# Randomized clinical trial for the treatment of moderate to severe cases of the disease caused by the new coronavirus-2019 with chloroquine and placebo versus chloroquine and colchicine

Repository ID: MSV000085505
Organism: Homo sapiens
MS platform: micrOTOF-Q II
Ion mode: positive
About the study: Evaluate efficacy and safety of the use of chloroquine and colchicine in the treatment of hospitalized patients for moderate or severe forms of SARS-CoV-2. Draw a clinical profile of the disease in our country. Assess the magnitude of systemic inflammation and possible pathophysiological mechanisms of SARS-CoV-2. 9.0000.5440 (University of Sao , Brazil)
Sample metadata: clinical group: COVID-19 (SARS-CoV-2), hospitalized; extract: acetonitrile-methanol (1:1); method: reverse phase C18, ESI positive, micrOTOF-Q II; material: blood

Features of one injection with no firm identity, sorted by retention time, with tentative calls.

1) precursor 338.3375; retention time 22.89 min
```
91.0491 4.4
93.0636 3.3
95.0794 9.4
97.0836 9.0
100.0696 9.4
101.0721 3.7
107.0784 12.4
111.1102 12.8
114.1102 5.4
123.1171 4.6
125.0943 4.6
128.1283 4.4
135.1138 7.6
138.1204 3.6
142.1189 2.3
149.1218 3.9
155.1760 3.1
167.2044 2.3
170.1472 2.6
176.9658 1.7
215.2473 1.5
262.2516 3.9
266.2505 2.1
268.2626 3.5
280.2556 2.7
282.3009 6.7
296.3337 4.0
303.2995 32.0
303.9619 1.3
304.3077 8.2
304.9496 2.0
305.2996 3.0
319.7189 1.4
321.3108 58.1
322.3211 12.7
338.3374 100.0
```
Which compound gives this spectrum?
Ion formula C22H44NO+; adduct and structure open. This scan alone may not settle the call.

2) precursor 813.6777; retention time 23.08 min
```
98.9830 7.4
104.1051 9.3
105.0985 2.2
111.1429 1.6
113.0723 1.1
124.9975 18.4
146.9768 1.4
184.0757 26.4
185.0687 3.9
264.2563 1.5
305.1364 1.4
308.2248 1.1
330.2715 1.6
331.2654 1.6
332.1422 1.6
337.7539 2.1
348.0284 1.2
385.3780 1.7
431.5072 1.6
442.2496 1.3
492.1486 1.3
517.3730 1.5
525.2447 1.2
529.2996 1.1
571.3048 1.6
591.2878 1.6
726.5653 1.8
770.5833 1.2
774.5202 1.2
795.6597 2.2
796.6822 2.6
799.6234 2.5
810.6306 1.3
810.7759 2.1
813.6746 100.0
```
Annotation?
Ion C47H94N2O6P+, likely [M+H]+ of C47H93N2O6P; structure open.
Peak formulas, by exact mass: 98.9830 = H4O4P+; 104.1051 = C5H14NO+; 124.9975 = C4HN2O3+; 184.0757 = C12H10NO+; 331.2654 = C22H35O2+; 517.3730 = C27H54N2O5P+; 813.6746 = C47H94N2O6P+ precursor

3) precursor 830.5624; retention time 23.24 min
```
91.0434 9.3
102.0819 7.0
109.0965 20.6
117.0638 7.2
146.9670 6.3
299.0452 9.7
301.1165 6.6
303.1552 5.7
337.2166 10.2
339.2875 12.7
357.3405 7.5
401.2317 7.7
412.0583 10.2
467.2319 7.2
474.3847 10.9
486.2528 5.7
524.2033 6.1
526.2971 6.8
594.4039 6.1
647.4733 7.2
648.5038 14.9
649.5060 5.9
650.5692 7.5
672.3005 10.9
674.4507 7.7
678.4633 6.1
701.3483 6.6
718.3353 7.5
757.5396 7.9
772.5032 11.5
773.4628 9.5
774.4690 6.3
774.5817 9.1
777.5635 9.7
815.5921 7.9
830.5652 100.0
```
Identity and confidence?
Tentative composition C46H82NNaO8P+. Another ion of the same compound would help confirm this.
Peak formulas, by exact mass: 337.2166 = C23H29O2+; 486.2528 = C22H42NNaO7P+; 830.5652 = C46H82NNaO8P+ precursor
